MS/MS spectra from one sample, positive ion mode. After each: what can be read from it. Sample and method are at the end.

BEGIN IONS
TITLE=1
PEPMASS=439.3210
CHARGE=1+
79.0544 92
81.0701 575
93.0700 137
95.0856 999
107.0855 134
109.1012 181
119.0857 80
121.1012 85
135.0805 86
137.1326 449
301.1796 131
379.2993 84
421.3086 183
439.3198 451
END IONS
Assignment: Composition C29H43O3+; not identified further. A better scan would help confirm this. Elutes at 329 s.
Peak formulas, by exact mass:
  79.0544 = C6H7+
  81.0701 = C6H9+
  93.0700 = C7H9+
  95.0856 = C7H11+
  107.0855 = C8H11+
  109.1012 = C8H13+
  119.0857 = C9H11+
  121.1012 = C9H13+
  135.0805 = C9H11O+
  137.1326 = C10H17+
  301.1796 = C19H25O3+
  379.2993 = C27H39O+
  421.3086 = C29H41O2+
  439.3198 = C29H43O3+ precursor

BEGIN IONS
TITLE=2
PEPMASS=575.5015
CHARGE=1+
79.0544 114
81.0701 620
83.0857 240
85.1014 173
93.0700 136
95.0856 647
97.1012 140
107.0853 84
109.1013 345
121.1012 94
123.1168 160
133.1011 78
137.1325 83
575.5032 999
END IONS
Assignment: Tentative composition C37H67O4+. This spectrum alone may not be enough to confirm it. Elutes at 329 s.
Peak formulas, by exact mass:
  79.0544 = C6H7+
  81.0701 = C6H9+
  83.0857 = C6H11+
  85.1014 = C6H13+
  93.0700 = C7H9+
  95.0856 = C7H11+
  97.1012 = C7H13+
  107.0853 = C8H11+
  109.1013 = C8H13+
  121.1012 = C9H13+
  123.1168 = C9H15+
  133.1011 = C10H13+
  137.1325 = C10H17+
  575.5032 = C37H67O4+ precursor

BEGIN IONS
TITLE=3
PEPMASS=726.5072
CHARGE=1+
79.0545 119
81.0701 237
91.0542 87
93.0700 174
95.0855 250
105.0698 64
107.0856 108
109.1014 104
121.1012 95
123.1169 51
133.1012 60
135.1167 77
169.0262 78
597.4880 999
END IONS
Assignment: [M+NH4]+ of C40H69O8P; a weak lead is CCC=CCC=CCC=CCCCCCCCC(=O)OC(COC(=O)CCCCCCCC=CCC=CCCCCC)COP(=O)(O)OC or something close to it. Likely class: Glycerophospholipids. Elutes at 333 s.
Peak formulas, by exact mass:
  79.0545 = C6H7+
  81.0701 = C6H9+
  91.0542 = C7H7+
  93.0700 = C7H9+
  95.0855 = C7H11+
  105.0698 = C8H9+
  107.0856 = C8H11+
  109.1014 = C8H13+
  121.1012 = C9H13+
  123.1169 = C9H15+
  133.1012 = C10H13+
  135.1167 = C10H15+
  169.0262 = C4H10O5P+
Ranked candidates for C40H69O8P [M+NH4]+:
  CCC=CCC=CCC=CCCCCCCCC(=O)OC(COC(=O)CCCCCCCC=CCC=CCCCCC)COP(=O)(O)OC (66%)
  CCC=CCC=CCC=CCCCCCCCCCC(=O)OC(COC(=O)CCCCCCCC=CCC=CCCC)COP(=O)(O)OC (4%)
  something else (30%)

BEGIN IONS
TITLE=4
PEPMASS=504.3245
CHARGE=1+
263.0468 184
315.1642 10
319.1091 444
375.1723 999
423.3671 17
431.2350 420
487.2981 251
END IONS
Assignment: [M+NH4]+ of C29H43O4P; best candidate, uncertain: CC(C)(C)c1cc2c(c(C(C)(C)C)c1)OP(=O)(O)Oc1c(cc(C(C)(C)C)cc1C(C)(C)C)C2. Elutes at 335 s.
Peak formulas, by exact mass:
  263.0468 = C13H12O4P+
  319.1091 = C17H20O4P+
  375.1723 = C21H28O4P+
  431.2350 = C25H36O4P+
  487.2981 = C29H44O4P+
Ranked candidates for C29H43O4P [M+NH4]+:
  CC(C)(C)c1cc2c(c(C(C)(C)C)c1)OP(=O)(O)Oc1c(cc(C(C)(C)C)cc1C(C)(C)C)C2 (63%)
  something else (37%)

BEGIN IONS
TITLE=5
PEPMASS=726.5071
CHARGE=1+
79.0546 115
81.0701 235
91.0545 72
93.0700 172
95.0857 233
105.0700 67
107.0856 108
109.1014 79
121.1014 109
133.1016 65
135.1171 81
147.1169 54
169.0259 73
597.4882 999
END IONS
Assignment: [M+NH4]+ of C40H69O8P; a weak lead is CCC=CCC=CCC=CCCCCCCCC(=O)OC(COC(=O)CCCCCCCC=CCC=CCCCCC)COP(=O)(O)OC or something close to it. Likely class: Glycerophospholipids. Elutes at 338 s.
Peak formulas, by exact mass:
  79.0546 = C6H7+
  81.0701 = C6H9+
  91.0545 = C7H7+
  93.0700 = C7H9+
  95.0857 = C7H11+
  105.0700 = C8H9+
  107.0856 = C8H11+
  109.1014 = C8H13+
  121.1014 = C9H13+
  133.1016 = C10H13+
  135.1171 = C10H15+
  147.1169 = C11H15+
  169.0259 = C4H10O5P+
Ranked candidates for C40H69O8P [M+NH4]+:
  CCC=CCC=CCC=CCCCCCCCC(=O)OC(COC(=O)CCCCCCCC=CCC=CCCCCC)COP(=O)(O)OC (66%)
  CCC=CCC=CCC=CCCCCCCCCCC(=O)OC(COC(=O)CCCCCCCC=CCC=CCCC)COP(=O)(O)OC (4%)
  something else (30%)

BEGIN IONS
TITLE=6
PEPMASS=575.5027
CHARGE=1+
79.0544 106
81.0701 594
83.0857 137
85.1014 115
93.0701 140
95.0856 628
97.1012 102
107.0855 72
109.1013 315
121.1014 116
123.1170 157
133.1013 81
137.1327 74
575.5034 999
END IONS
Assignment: Candidate ion formulas, none certain: C37H67O4+ (score 0.88, explains 97%). If C37H67O4+: assigned ions: 137.1327 C10H17+, 133.1013 C10H13+, 123.1170 C9H15+, 121.1014 C9H13+, 109.1013 C8H13+, 107.0855 C8H11+, 97.1012 C7H13+, 95.0856 C7H11+, 93.0701 C7H9+, 85.1014 C6H13+, 83.0857 C6H11+, 81.0701 C6H9+, 79.0544 C6H7+. Elutes at 338 s.

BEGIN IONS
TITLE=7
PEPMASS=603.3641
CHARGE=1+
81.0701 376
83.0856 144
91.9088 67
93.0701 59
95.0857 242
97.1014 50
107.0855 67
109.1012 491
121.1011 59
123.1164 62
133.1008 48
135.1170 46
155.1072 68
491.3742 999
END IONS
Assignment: Candidate ion formulas, none certain: C33H51N2O8+ (score 0.44, explains 87%); C31H56O9P+ (score 0.12, explains 87%). By mass alone: 155.1072 C9H15O2+, 123.1164 C9H15+, 121.1011 C9H13+, 109.1012 C8H13+, 107.0855 C8H11+, 97.1014 C7H13+, 95.0857 C7H11+, 93.0701 C7H9+, 83.0856 C6H11+, 81.0701 C6H9+. Elutes at 339 s.

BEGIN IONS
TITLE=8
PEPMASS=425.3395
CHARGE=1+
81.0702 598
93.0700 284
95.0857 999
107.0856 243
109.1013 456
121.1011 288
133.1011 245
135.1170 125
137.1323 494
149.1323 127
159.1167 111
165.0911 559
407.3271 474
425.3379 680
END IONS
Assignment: Candidate ion formulas, none certain: C24H45N2O4+ (score 0.39, explains 91%); C27H46NaO2+ (score 0.13, explains 91%). By mass alone: 159.1167 C12H15+, 149.1323 C11H17+, 137.1323 C10H17+, 135.1170 C10H15+, 133.1011 C10H13+, 121.1011 C9H13+, 109.1013 C8H13+, 107.0856 C8H11+, 95.0857 C7H11+, 93.0700 C7H9+, 81.0702 C6H9+. Elutes at 340 s.

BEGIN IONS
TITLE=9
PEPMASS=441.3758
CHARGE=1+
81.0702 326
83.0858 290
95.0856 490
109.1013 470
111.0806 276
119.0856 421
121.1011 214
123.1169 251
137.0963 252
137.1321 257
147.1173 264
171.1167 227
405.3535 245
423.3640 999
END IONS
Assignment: C30H49O2+; most likely C30H48O2 as [M+H]+. No structure assigned. Likely class: Steroids and steroid derivatives. Elutes at 340 s.
Peak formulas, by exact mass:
  81.0702 = C6H9+
  83.0858 = C6H11+
  95.0856 = C7H11+
  109.1013 = C8H13+
  111.0806 = C7H11O+
  119.0856 = C9H11+
  121.1011 = C9H13+
  123.1169 = C9H15+
  137.0963 = C9H13O+
  137.1321 = C10H17+
  147.1173 = C11H15+
  171.1167 = C13H15+
  405.3535 = C30H45+
  423.3640 = C30H47O+

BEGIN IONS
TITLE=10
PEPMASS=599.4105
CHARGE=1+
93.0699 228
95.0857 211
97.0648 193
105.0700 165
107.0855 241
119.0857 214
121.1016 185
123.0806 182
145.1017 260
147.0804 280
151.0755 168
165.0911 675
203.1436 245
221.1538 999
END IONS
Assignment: Tentative composition C40H55O4+. Elutes at 342 s.
Peak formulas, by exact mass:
  93.0699 = C7H9+
  95.0857 = C7H11+
  97.0648 = C6H9O+
  105.0700 = C8H9+
  107.0855 = C8H11+
  119.0857 = C9H11+
  121.1016 = C9H13+
  123.0806 = C8H11O+
  145.1017 = C11H13+
  147.0804 = C10H11O+
  151.0755 = C9H11O2+
  165.0911 = C10H13O2+
  203.1436 = C14H19O+
  221.1538 = C14H21O2+

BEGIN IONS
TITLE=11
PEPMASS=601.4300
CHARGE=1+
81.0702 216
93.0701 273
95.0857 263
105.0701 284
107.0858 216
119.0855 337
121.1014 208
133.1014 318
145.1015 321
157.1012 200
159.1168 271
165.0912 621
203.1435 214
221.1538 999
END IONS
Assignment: Candidate ion formulas, none certain: C33H61O9+ (score 0.41, explains 100%). By mass alone: 159.1168 C12H15+, 157.1012 C12H13+, 145.1015 C11H13+, 133.1014 C10H13+, 121.1014 C9H13+, 119.0855 C9H11+, 107.0858 C8H11+, 105.0701 C8H9+, 95.0857 C7H11+, 93.0701 C7H9+, 81.0702 C6H9+. Elutes at 343 s.

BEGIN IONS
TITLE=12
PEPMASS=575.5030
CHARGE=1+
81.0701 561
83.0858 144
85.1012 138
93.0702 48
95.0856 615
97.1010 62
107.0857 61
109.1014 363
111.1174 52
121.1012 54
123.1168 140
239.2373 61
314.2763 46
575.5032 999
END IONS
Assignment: Candidate ion formulas, none certain: C37H67O4+ (score 0.81, explains 88%). If C37H67O4+: fragment formulas: 239.2373 C16H31O+, 123.1168 C9H15+, 121.1012 C9H13+, 111.1174 C8H15+, 109.1014 C8H13+, 107.0857 C8H11+, 97.1010 C7H13+, 95.0856 C7H11+, 93.0702 C7H9+, 85.1012 C6H13+, 83.0858 C6H11+, 81.0701 C6H9+. Elutes at 344 s.

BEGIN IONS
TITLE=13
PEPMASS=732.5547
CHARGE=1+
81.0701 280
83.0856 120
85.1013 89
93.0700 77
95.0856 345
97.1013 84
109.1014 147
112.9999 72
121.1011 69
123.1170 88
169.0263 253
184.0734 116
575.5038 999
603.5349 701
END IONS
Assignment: C40H79NO8P+; most likely C40H75O8P as [M+NH4]+. No structure assigned. Likely class: Glycerophospholipids. Elutes at 346 s.
Peak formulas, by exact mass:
  81.0701 = C6H9+
  83.0856 = C6H11+
  85.1013 = C6H13+
  93.0700 = C7H9+
  95.0856 = C7H11+
  97.1013 = C7H13+
  109.1014 = C8H13+
  112.9999 = CH6O4P+
  121.1011 = C9H13+
  123.1170 = C9H15+
  169.0263 = C4H10O5P+
  184.0734 = C5H15NO4P+
  575.5038 = C37H67O4+
  603.5349 = C39H71O4+
Ranked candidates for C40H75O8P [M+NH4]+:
  CCCCCC=CCC=CCCCCCCCC(=O)OC(COC(=O)CCCCCCCCCCCCCCC)COP(=O)(O)OCCC (30%)
  CCCCCC=CCC=CCCCCCCCCCC(=O)OC(COC(=O)CCCCCCCCCCCCCCC)COP(=O)(O)OC (15%)
  CCCCCCCCC=CCCCCCCCC(=O)OCC(COP(=O)(O)OC)OC(=O)CCCCCCCC=CCCCCCCCC (12%)
  something else (43%)

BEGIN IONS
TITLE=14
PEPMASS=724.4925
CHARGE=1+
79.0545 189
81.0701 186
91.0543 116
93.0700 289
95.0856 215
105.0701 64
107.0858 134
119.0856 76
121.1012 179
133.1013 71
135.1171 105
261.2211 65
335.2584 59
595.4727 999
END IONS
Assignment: Tentative composition C40H71NO8P+. Elutes at 346 s.
Peak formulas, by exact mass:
  79.0545 = C6H7+
  81.0701 = C6H9+
  91.0543 = C7H7+
  93.0700 = C7H9+
  95.0856 = C7H11+
  105.0701 = C8H9+
  107.0858 = C8H11+
  119.0856 = C9H11+
  121.1012 = C9H13+
  133.1013 = C10H13+
  135.1171 = C10H15+
  261.2211 = C18H29O+
  335.2584 = C21H35O3+

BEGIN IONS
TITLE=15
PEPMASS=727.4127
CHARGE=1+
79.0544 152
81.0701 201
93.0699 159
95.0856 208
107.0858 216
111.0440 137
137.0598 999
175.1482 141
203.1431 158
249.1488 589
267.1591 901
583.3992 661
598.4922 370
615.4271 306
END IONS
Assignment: By mass alone: 111.0440 C6H7O2+, 107.0858 C8H11+, 95.0856 C7H11+, 93.0699 C7H9+, 81.0701 C6H9+, 79.0544 C6H7+. Elutes at 346 s.

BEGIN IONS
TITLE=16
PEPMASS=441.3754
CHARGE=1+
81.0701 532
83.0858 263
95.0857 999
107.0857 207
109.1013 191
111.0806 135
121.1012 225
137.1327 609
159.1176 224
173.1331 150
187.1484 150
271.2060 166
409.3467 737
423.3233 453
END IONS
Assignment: Tentative composition C30H49O2+. A better scan would help confirm this. Elutes at 349 s.
Peak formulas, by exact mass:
  81.0701 = C6H9+
  83.0858 = C6H11+
  95.0857 = C7H11+
  107.0857 = C8H11+
  109.1013 = C8H13+
  111.0806 = C7H11O+
  121.1012 = C9H13+
  137.1327 = C10H17+
  159.1176 = C12H15+
  173.1331 = C13H17+
  187.1484 = C14H19+
  271.2060 = C19H27O+
  409.3467 = C29H45O+

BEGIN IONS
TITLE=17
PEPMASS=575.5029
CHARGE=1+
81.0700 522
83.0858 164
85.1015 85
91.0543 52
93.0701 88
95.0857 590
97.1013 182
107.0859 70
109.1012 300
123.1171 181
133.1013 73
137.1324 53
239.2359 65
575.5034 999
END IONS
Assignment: Candidate ion formulas, none certain: C37H67O4+ (score 0.85, explains 91%). If C37H67O4+: fragments: 239.2359 C16H31O+, 137.1324 C10H17+, 133.1013 C10H13+, 123.1171 C9H15+, 109.1012 C8H13+, 107.0859 C8H11+, 97.1013 C7H13+, 95.0857 C7H11+, 93.0701 C7H9+, 91.0543 C7H7+, 85.1015 C6H13+, 83.0858 C6H11+, 81.0700 C6H9+. Elutes at 349 s.

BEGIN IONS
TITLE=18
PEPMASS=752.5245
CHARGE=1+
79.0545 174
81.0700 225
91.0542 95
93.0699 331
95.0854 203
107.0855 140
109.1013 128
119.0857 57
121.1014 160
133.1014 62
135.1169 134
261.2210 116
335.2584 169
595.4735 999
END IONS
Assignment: [M+NH4]+ of C42H71O8P; a weak lead is CCC=CCC=CCC=CCC=CCCCCC(=O)OC(COC(=O)CCCCCCCC=CCC=CCCCCCC)COP(=O)(O)OCC or something close to it. Elutes at 349 s.
Peak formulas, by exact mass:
  79.0545 = C6H7+
  81.0700 = C6H9+
  91.0542 = C7H7+
  93.0699 = C7H9+
  95.0854 = C7H11+
  107.0855 = C8H11+
  109.1013 = C8H13+
  119.0857 = C9H11+
  121.1014 = C9H13+
  133.1014 = C10H13+
  135.1169 = C10H15+
  261.2210 = C18H29O+
  335.2584 = C21H35O3+
  595.4735 = C39H63O4+

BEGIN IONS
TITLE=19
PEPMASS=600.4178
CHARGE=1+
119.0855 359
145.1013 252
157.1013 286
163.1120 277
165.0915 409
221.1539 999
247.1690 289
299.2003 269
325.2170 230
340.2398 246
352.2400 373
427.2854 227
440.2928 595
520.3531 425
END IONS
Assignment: Candidate ion formulas, none certain: C36H59NO4P+ (score 0.23, explains 100%). By mass alone: 165.0915 C10H13O2+, 163.1120 C11H15O+, 157.1013 C12H13+, 145.1013 C11H13+, 119.0855 C9H11+. Elutes at 350 s.

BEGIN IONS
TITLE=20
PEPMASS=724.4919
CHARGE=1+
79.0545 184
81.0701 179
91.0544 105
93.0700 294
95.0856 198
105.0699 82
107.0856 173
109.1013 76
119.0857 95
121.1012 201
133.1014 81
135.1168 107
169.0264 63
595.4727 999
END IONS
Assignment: Tentative composition C40H71NO8P+. Elutes at 351 s.
Peak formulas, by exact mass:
  79.0545 = C6H7+
  81.0701 = C6H9+
  91.0544 = C7H7+
  93.0700 = C7H9+
  95.0856 = C7H11+
  105.0699 = C8H9+
  107.0856 = C8H11+
  109.1013 = C8H13+
  119.0857 = C9H11+
  121.1012 = C9H13+
  133.1014 = C10H13+
  135.1168 = C10H15+
  169.0264 = C4H10O5P+

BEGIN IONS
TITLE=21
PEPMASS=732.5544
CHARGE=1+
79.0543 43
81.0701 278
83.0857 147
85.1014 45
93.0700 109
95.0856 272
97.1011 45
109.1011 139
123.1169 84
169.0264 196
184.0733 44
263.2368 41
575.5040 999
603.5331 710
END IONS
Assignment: C40H79NO8P+; most likely C40H75O8P as [M+NH4]+. No structure assigned. Likely class: Glycerophospholipids. Elutes at 351 s.
Peak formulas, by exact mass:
  79.0543 = C6H7+
  81.0701 = C6H9+
  83.0857 = C6H11+
  85.1014 = C6H13+
  93.0700 = C7H9+
  95.0856 = C7H11+
  97.1011 = C7H13+
  109.1011 = C8H13+
  123.1169 = C9H15+
  169.0264 = C4H10O5P+
  184.0733 = C5H15NO4P+
  263.2368 = C18H31O+
  575.5040 = C37H67O4+
  603.5331 = C39H71O4+
Ranked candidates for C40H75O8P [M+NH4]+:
  CCCCCC=CCC=CCCCCCCCC(=O)OC(COC(=O)CCCCCCCCCCCCCCC)COP(=O)(O)OCCC (30%)
  CCCCCC=CCC=CCCCCCCCCCC(=O)OC(COC(=O)CCCCCCCCCCCCCCC)COP(=O)(O)OC (15%)
  CCCCCCCCC=CCCCCCCCC(=O)OCC(COP(=O)(O)OC)OC(=O)CCCCCCCC=CCCCCCCCC (12%)
  something else (43%)

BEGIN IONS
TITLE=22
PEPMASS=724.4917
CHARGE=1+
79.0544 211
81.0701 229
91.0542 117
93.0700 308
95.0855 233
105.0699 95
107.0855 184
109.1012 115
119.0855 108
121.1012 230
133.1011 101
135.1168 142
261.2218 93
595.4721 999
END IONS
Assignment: Tentative composition C40H71NO8P+. Elutes at 357 s.
Peak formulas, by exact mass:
  79.0544 = C6H7+
  81.0701 = C6H9+
  91.0542 = C7H7+
  93.0700 = C7H9+
  95.0855 = C7H11+
  105.0699 = C8H9+
  107.0855 = C8H11+
  109.1012 = C8H13+
  119.0855 = C9H11+
  121.1012 = C9H13+
  133.1011 = C10H13+
  135.1168 = C10H15+
  261.2218 = C18H29O+

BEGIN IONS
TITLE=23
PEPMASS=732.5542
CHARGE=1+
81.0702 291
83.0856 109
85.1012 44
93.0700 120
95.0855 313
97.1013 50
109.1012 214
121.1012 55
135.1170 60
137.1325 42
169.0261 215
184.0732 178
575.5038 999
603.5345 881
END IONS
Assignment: C40H79NO8P+; most likely C40H75O8P as [M+NH4]+. No structure assigned. Likely class: Glycerophospholipids. Elutes at 357 s.
Peak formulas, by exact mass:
  81.0702 = C6H9+
  83.0856 = C6H11+
  85.1012 = C6H13+
  93.0700 = C7H9+
  95.0855 = C7H11+
  97.1013 = C7H13+
  109.1012 = C8H13+
  121.1012 = C9H13+
  135.1170 = C10H15+
  137.1325 = C10H17+
  169.0261 = C4H10O5P+
  184.0732 = C5H15NO4P+
  575.5038 = C37H67O4+
  603.5345 = C39H71O4+
Ranked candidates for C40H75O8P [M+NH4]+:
  CCCCCC=CCC=CCCCCCCCC(=O)OC(COC(=O)CCCCCCCCCCCCCCC)COP(=O)(O)OCCC (30%)
  CCCCCC=CCC=CCCCCCCCCCC(=O)OC(COC(=O)CCCCCCCCCCCCCCC)COP(=O)(O)OC (15%)
  CCCCCCCCC=CCCCCCCCC(=O)OCC(COP(=O)(O)OC)OC(=O)CCCCCCCC=CCCCCCCCC (12%)
  something else (43%)

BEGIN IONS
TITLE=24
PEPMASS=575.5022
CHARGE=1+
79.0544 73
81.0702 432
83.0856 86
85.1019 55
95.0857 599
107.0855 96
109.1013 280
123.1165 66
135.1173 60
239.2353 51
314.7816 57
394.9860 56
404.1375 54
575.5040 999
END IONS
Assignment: Tentative composition C37H67O4+. This spectrum alone may not be enough to confirm it. Elutes at 358 s.
Peak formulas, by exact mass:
  79.0544 = C6H7+
  81.0702 = C6H9+
  83.0856 = C6H11+
  85.1019 = C6H13+
  95.0857 = C7H11+
  107.0855 = C8H11+
  109.1013 = C8H13+
  123.1165 = C9H15+
  135.1173 = C10H15+
  575.5040 = C37H67O4+ precursor

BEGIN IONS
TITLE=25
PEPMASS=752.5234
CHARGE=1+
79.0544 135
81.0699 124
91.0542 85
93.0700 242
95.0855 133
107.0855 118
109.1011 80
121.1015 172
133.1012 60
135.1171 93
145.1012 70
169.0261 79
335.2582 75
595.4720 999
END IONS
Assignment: [M+NH4]+ of C42H71O8P; a weak lead is CCC=CCC=CCC=CCC=CCCCCC(=O)OC(COC(=O)CCCCCCCC=CCC=CCCCCCC)COP(=O)(O)OCC or something close to it. Elutes at 360 s.
Peak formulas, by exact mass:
  79.0544 = C6H7+
  81.0699 = C6H9+
  91.0542 = C7H7+
  93.0700 = C7H9+
  95.0855 = C7H11+
  107.0855 = C8H11+
  109.1011 = C8H13+
  121.1015 = C9H13+
  133.1012 = C10H13+
  135.1171 = C10H15+
  145.1012 = C11H13+
  169.0261 = C4H10O5P+
  335.2582 = C21H35O3+

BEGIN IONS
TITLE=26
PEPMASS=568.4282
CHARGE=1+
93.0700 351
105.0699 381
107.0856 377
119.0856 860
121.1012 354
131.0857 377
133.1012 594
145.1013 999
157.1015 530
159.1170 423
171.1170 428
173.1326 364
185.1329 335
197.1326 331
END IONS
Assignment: Candidate ion formulas, none certain: C36H59NO2P+ (score 0.15, explains 100%). By mass alone: 173.1326 C13H17+, 171.1170 C13H15+, 159.1170 C12H15+, 157.1015 C12H13+, 145.1013 C11H13+, 133.1012 C10H13+, 131.0857 C10H11+, 121.1012 C9H13+, 119.0856 C9H11+, 107.0856 C8H11+, 105.0699 C8H9+, 93.0700 C7H9+. Elutes at 362 s.

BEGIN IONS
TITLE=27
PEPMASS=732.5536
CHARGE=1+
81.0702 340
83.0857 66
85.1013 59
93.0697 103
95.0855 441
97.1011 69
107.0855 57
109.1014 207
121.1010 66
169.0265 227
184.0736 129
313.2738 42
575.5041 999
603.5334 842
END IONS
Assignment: C40H79NO8P+; most likely C40H75O8P as [M+NH4]+. No structure assigned. Likely class: Glycerophospholipids. Elutes at 363 s.
Peak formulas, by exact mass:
  81.0702 = C6H9+
  83.0857 = C6H11+
  85.1013 = C6H13+
  93.0697 = C7H9+
  95.0855 = C7H11+
  97.1011 = C7H13+
  107.0855 = C8H11+
  109.1014 = C8H13+
  121.1010 = C9H13+
  169.0265 = C4H10O5P+
  184.0736 = C5H15NO4P+
  313.2738 = C19H37O3+
  575.5041 = C37H67O4+
  603.5334 = C39H71O4+
Ranked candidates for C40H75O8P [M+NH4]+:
  CCCCCC=CCC=CCCCCCCCC(=O)OC(COC(=O)CCCCCCCCCCCCCCC)COP(=O)(O)OCCC (30%)
  CCCCCC=CCC=CCCCCCCCCCC(=O)OC(COC(=O)CCCCCCCCCCCCCCC)COP(=O)(O)OC (15%)
  CCCCCCCCC=CCCCCCCCC(=O)OCC(COP(=O)(O)OC)OC(=O)CCCCCCCC=CCCCCCCCC (12%)
  something else (43%)

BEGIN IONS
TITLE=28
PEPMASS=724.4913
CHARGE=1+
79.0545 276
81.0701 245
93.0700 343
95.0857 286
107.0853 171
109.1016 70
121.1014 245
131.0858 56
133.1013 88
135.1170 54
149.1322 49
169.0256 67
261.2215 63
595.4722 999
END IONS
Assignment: Likely CCC=CCC=CCC=CCCCCCCCC(=O)OCC(COP(=O)(O)OC)OC(=O)CCCCCCCC=CCC=CCC=CCC or a close isomer (C40H67O8P, [M+NH4]+). Elutes at 368 s.
Peak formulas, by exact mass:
  79.0545 = C6H7+
  81.0701 = C6H9+
  93.0700 = C7H9+
  95.0857 = C7H11+
  107.0853 = C8H11+
  109.1016 = C8H13+
  121.1014 = C9H13+
  131.0858 = C10H11+
  133.1013 = C10H13+
  135.1170 = C10H15+
  149.1322 = C11H17+
  169.0256 = C4H10O5P+
  261.2215 = C18H29O+
Ranked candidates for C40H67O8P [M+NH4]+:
  CCC=CCC=CCC=CCCCCCCCC(=O)OCC(COP(=O)(O)OC)OC(=O)CCCCCCCC=CCC=CCC=CCC (79%)
  something else (21%)

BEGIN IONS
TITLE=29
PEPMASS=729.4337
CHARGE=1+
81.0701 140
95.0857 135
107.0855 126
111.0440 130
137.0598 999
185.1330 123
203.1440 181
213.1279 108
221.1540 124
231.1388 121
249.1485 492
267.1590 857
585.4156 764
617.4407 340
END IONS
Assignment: Candidate ion formulas, none certain: C38H66O11P+ (score 0.19, explains 96%). By mass alone: 111.0440 C6H7O2+, 107.0855 C8H11+, 95.0857 C7H11+, 81.0701 C6H9+. Elutes at 368 s.

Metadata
Sample origin: Cucumis melo and Bacillus subtilis
MS platform: Q Exactive
Preparation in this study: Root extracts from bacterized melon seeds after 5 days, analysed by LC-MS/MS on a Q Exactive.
Sample metadata: setting: root position: inicio; material: seed root; strain: FZB42; time: 5 days
Title: Bacterized roots 3
Repository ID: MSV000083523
